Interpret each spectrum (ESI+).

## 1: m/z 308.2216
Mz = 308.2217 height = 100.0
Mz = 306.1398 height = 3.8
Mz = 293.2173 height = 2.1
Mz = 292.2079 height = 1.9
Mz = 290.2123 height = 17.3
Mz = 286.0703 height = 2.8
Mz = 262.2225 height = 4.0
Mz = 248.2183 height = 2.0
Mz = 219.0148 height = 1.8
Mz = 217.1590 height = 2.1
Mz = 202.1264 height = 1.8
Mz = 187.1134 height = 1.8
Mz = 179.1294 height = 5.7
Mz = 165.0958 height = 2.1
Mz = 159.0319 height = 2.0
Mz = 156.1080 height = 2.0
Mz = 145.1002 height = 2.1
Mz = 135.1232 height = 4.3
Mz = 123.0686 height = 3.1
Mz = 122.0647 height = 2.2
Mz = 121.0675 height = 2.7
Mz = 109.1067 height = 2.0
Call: Ion formula probably C18H30NO3+. Retention 215 s.

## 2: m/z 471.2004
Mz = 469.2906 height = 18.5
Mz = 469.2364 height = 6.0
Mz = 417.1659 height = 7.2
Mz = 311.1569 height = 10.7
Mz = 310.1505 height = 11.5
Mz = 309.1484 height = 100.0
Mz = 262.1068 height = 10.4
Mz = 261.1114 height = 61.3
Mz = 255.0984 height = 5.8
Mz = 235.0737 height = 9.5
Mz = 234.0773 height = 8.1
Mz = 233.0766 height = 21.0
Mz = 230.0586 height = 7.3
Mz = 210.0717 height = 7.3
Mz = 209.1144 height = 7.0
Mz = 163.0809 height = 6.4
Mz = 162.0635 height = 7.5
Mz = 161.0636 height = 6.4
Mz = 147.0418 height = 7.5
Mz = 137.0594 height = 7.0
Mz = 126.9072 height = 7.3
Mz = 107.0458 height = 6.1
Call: Ion formula probably C24H32NaO8+. A better scan would help confirm this. Retention 229 s.
Peak formulas, by exact mass: 107.0458 C5H8NaO+; 137.0594 C8H9O2+; 147.0418 C7H8NaO2+; 209.1144 C10H18NaO3+; 233.0766 C11H14NaO4+; 235.0737 C16H11O2+; 255.0984 C14H16NaO3+; 261.1114 C15H17O4+; 309.1484 C20H21O3+

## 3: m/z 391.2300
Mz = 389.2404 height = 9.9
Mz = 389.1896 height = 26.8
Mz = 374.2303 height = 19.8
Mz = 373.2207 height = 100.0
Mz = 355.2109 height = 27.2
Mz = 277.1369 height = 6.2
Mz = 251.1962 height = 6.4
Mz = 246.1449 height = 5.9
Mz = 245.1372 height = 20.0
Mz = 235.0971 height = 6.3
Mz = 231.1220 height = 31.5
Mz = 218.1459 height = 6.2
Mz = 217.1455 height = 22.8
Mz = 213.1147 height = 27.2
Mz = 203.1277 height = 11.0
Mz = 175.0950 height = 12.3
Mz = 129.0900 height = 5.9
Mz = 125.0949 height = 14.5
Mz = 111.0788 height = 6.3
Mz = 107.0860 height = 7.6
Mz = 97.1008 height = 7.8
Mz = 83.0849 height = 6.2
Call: Ion formula probably C19H35O8+. Retention 226 s.
Peak formulas, by exact mass: 83.0849 C6H11+; 97.1008 C7H13+; 107.0860 C8H11+; 125.0949 C8H13O+; 129.0900 C7H13O2+; 175.0950 C8H15O4+; 203.1277 C10H19O4+; 231.1220 C11H19O5+; 245.1372 C12H21O5+; 355.2109 C19H31O6+ (2 H2O lost); 373.2207 C19H33O7+ (H2O lost)

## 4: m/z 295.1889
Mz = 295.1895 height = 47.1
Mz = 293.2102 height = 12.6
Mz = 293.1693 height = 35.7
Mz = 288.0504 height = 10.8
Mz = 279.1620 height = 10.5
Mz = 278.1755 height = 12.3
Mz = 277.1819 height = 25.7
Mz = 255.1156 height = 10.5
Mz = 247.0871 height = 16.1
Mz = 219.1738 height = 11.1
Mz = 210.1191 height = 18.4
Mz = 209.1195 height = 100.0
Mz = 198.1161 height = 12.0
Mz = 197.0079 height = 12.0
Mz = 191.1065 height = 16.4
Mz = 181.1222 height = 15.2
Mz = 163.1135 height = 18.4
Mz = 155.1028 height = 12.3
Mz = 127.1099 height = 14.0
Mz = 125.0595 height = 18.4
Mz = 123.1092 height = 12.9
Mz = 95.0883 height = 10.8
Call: The ion is C17H27O4+. A better scan would help confirm this. Much of the strong signal is not assigned to this ion. Retention 221 s.

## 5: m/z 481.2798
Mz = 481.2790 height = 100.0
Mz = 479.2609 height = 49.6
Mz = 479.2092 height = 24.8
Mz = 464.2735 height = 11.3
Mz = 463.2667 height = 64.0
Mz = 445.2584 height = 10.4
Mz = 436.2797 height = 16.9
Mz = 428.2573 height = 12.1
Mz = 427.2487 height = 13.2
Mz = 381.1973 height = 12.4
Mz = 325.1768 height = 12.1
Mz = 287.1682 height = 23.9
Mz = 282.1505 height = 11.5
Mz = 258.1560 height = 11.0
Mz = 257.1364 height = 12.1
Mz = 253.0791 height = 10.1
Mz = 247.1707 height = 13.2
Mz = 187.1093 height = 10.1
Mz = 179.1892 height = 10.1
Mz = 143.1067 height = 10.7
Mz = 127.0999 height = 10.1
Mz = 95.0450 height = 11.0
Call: Ion formula probably C26H41O8+. A better scan would help confirm this. Retention 222 s.

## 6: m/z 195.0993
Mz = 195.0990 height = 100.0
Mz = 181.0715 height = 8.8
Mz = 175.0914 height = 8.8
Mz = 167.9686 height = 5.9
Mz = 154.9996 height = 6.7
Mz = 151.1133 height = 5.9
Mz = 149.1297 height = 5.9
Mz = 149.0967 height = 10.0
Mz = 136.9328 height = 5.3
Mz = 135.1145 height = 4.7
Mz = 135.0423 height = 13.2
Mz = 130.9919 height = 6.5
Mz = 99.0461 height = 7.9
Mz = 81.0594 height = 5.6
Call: Ion formula probably C9H16NaO3+. A better scan would help confirm this. Retention 217 s.

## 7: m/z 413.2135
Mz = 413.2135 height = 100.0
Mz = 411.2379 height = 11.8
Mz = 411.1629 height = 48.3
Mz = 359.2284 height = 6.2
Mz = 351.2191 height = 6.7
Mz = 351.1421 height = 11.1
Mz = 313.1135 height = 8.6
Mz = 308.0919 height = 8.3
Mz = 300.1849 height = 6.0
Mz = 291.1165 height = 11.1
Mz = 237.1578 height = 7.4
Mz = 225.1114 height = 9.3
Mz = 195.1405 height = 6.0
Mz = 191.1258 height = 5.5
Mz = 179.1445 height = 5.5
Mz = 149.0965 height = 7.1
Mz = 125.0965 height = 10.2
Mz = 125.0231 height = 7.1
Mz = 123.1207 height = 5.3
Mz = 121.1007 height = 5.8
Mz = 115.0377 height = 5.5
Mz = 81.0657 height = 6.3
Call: The ion is C19H34NaO8+. Another ion of the same compound would help confirm this. Retention 225 s.

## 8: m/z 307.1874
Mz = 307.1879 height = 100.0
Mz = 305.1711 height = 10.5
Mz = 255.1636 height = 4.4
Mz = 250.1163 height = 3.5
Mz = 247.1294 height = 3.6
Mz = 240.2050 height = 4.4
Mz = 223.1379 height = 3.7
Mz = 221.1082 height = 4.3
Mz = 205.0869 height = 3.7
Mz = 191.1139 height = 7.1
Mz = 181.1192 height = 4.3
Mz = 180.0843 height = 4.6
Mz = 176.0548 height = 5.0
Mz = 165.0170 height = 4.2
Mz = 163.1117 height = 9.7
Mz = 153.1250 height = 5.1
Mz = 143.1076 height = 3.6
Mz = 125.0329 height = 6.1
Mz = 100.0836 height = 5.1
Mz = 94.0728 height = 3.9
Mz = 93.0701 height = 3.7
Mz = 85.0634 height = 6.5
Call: By mass alone: 93.0701 C7H9+. No formula scored well. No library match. Retention 230 s.

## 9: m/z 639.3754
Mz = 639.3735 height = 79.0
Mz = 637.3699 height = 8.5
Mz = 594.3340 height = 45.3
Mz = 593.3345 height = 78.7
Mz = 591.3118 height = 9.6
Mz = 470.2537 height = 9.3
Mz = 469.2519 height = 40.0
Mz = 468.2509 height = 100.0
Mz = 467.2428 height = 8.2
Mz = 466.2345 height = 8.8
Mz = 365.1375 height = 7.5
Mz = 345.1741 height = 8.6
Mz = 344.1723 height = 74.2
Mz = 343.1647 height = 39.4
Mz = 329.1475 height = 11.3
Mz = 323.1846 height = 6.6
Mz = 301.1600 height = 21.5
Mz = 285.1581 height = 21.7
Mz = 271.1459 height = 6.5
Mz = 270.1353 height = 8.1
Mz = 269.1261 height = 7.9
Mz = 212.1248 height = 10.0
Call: Likely formula C35H50N4O7 ([M+H]+, ion C35H51N4O7+). Likely class: Tetrapyrroles and derivatives. Retention 218 s.
Peak formulas, by exact mass: 269.1261 C16H17N2O2+; 271.1459 C21H19+; 285.1581 C17H21N2O2+; 329.1475 C18H21N2O4+; 343.1647 C19H23N2O4+; 344.1723 C19H24N2O4+•; 365.1375 C22H21O5+; 466.2345 C26H32N3O5+; 467.2428 C28H35O6+; 468.2509 C28H36O6+•; 593.3345 C33H45N4O6+ (C2H6O lost)

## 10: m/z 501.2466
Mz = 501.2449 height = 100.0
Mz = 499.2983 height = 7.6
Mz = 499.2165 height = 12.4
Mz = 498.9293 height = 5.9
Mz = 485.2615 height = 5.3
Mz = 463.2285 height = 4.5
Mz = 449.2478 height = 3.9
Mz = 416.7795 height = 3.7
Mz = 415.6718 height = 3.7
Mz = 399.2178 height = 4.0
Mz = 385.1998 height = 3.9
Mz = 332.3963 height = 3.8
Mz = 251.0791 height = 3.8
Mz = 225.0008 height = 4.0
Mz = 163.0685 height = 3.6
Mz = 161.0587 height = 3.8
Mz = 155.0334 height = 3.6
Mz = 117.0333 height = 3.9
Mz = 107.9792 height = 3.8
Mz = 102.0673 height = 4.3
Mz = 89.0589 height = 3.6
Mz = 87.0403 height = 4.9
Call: The ion is C26H38NaO8+. Another ion of the same compound would help confirm this. Retention 217 s.

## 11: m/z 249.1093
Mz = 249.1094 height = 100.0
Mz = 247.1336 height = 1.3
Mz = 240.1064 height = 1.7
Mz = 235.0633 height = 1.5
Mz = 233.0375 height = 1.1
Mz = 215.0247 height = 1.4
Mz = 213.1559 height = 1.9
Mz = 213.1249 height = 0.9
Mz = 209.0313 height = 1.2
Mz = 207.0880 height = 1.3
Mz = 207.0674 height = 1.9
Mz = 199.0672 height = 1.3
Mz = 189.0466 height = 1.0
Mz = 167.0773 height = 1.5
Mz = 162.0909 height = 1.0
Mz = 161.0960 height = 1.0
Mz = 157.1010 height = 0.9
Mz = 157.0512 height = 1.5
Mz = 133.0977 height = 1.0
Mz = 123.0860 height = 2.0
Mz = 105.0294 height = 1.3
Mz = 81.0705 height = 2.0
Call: Ion formula probably C12H18NaO4+. A better scan would help confirm this. Retention 212 s.

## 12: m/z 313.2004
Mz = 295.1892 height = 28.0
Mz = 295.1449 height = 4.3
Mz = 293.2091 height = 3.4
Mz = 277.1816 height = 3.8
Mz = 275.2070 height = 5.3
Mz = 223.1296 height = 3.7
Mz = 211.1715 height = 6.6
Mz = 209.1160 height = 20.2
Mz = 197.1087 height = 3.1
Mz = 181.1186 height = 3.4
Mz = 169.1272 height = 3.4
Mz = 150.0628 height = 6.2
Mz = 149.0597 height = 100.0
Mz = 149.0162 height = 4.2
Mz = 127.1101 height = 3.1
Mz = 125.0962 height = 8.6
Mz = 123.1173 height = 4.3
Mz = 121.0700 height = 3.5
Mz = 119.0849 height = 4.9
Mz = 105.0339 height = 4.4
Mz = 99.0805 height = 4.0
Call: Likely formula C17H28O5 ([M+H]+, ion C17H29O5+). Retention 222 s.
Peak formulas, by exact mass: 99.0805 C6H11O+; 105.0339 C7H5O+; 119.0849 C9H11+; 123.1173 C9H15+; 125.0962 C8H13O+; 149.0597 C9H9O2+; 209.1160 C12H17O3+; 295.1892 C17H27O4+ (H2O lost)

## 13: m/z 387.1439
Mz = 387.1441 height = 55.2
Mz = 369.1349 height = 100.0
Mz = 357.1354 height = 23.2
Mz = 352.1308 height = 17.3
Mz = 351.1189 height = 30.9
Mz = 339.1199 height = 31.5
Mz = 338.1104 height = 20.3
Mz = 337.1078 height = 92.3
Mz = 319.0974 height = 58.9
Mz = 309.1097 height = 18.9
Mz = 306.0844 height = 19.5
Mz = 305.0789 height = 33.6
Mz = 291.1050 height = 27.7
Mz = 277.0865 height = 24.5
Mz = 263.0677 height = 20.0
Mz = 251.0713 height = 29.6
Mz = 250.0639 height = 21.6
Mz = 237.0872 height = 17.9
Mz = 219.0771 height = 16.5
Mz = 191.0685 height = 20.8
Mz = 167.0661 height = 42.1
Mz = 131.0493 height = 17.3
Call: The ion is C21H23O7+. A better scan would help confirm this. Retention 212 s.

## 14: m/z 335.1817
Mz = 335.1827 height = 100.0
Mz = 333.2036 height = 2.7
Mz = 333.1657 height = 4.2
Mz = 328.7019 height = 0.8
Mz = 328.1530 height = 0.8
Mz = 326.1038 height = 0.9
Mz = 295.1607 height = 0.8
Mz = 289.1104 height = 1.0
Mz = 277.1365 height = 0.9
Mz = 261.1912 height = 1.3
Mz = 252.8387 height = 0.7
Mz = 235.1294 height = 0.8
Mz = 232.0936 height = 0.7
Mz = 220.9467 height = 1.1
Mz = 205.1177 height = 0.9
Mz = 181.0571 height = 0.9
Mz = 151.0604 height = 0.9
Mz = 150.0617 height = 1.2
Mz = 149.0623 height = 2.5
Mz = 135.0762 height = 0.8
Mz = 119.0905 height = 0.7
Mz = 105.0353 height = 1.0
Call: Ion formula probably C17H28NaO5+. Another ion of the same compound would help confirm this. Retention 219 s.

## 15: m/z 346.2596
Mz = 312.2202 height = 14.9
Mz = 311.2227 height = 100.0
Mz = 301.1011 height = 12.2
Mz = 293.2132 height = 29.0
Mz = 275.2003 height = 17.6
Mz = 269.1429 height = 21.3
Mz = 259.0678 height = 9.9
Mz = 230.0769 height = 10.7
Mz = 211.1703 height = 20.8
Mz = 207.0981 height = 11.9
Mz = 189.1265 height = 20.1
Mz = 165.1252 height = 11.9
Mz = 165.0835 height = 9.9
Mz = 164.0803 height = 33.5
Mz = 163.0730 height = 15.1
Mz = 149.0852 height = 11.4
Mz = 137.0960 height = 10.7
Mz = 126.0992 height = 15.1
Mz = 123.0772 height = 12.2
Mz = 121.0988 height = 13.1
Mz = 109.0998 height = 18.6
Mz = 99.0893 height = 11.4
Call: Ion formula probably C18H36NO5+. A better scan would help confirm this. Retention 221 s.

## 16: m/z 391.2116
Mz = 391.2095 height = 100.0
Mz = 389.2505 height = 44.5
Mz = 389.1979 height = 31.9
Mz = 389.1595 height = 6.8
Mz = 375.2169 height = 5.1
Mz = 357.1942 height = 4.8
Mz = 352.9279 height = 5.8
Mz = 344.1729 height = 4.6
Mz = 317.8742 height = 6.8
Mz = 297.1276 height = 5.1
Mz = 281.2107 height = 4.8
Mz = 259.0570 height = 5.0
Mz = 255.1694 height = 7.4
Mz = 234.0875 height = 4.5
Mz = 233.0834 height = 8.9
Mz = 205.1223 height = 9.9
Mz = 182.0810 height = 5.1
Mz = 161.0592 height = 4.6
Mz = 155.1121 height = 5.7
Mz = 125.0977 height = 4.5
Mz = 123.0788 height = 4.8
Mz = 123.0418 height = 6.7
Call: Ion formula probably C20H32NaO6+. A better scan would help confirm this. Retention 219 s.

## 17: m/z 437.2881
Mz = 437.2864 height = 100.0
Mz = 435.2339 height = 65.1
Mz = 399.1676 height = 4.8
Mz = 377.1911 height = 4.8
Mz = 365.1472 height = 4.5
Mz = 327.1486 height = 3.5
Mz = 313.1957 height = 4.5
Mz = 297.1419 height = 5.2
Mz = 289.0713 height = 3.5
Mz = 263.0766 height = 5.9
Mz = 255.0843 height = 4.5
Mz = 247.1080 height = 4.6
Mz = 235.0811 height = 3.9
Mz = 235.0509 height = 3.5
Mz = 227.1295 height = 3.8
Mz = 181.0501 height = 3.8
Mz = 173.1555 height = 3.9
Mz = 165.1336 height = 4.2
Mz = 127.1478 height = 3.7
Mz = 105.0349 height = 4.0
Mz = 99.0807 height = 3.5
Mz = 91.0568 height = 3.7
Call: By mass alone: 127.1478 C9H19+, 99.0807 C6H11O+. No formula scored well. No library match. Retention 230 s.

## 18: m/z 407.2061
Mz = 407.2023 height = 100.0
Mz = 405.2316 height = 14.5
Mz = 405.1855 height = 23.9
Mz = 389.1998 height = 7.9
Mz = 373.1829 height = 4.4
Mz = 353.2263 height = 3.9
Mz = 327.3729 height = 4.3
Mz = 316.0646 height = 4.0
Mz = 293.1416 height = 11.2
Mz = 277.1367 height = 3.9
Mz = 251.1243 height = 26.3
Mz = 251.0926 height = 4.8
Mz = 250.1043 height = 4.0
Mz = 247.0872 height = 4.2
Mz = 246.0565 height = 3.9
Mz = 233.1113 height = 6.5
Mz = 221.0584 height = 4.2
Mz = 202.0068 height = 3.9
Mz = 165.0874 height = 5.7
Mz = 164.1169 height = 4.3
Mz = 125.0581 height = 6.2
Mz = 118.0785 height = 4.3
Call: By mass alone: 164.1169 C9H14N3+. No formula scored well. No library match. Retention 213 s.

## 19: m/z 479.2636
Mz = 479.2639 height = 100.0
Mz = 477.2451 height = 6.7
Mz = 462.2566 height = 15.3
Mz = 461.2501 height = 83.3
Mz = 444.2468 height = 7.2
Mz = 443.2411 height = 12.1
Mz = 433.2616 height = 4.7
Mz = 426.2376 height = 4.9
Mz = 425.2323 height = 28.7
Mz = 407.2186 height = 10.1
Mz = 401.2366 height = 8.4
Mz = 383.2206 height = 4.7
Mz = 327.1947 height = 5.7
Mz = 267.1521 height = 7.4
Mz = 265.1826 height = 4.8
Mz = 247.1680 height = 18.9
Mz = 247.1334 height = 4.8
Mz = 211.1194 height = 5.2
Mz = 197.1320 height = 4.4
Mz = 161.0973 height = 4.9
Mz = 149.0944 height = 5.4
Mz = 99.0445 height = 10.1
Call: Likely formula C26H38O8 ([M+H]+, ion C26H39O8+). Retention 217 s.
Peak formulas, by exact mass: 99.0445 C5H7O2+; 197.1320 C15H17+; 247.1334 C15H19O3+; 247.1680 C16H23O2+; 327.1947 C21H27O3+; 383.2206 C24H31O4+ (C2H8O4 lost); 407.2186 C26H31O4+ (H8O4 lost); 425.2323 C26H33O5+ (3 H2O lost); 443.2411 C26H35O6+ (2 H2O lost); 461.2501 C26H37O7+ (H2O lost); 479.2639 C26H39O8+ precursor

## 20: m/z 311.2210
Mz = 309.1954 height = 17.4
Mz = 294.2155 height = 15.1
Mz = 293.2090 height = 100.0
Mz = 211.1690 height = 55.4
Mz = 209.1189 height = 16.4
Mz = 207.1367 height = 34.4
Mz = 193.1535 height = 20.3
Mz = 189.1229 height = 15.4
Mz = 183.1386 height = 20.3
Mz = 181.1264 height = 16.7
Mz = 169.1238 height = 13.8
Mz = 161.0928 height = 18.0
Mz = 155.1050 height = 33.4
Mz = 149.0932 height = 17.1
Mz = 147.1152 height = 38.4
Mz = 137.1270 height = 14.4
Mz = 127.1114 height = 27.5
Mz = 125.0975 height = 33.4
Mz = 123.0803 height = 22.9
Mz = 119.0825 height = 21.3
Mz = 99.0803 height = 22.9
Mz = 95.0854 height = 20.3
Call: Likely formula C18H30O4 ([M+H]+, ion C18H31O4+). Retention 220 s.

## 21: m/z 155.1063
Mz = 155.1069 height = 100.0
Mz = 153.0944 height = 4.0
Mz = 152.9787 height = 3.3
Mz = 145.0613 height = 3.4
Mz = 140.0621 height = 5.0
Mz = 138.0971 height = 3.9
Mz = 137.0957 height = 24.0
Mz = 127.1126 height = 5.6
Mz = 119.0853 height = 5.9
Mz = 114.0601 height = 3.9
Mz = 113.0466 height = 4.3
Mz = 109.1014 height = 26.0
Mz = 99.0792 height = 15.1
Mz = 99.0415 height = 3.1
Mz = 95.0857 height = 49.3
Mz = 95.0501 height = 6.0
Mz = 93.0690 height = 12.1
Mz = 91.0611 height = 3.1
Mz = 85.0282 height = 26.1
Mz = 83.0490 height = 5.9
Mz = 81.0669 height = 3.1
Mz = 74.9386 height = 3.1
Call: Likely formula C9H14O2 ([M+H]+, ion C9H15O2+). Retention 216 s.
Peak formulas, by exact mass: 83.0490 C5H7O+ (C4H8O lost); 85.0282 C4H5O2+ (C5H10 lost); 93.0690 C7H9+ (C2H6O2 lost); 95.0857 C7H11+ (C2H4O2 lost); 99.0792 C6H11O+ (C3H4O lost); 109.1014 C8H13+ (CH2O2 lost); 119.0853 C9H11+ (2 H2O lost); 137.0957 C9H13O+ (H2O lost); 155.1069 C9H15O2+ precursor
Possible structures for C9H14O2 [M+H]+ (probability): 5-pent-1-enyloxolan-2-one, CCCC=CC1CCC(=O)O1: 0.13; 5-(3-methylbut-1-enyl)oxolan-2-one, CC(C)C=CC1CCC(=O)O1: 0.04; something else: 0.83

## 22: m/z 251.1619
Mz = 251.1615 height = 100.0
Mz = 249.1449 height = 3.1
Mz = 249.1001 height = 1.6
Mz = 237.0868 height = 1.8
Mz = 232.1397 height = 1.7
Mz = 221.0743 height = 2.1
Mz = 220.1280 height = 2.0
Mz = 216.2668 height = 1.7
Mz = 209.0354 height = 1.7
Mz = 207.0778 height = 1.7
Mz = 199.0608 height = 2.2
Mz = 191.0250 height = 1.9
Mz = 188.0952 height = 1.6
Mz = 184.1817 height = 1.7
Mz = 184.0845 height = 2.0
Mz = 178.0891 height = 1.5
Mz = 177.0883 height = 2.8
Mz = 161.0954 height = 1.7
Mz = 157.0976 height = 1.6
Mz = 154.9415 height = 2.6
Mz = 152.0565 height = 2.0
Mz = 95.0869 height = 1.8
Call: Ion formula probably C13H24NaO3+. Retention 226 s.

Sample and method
Source: Homo sapiens
Instrument: maXis
Material: feces
Project: Danone fermentation study
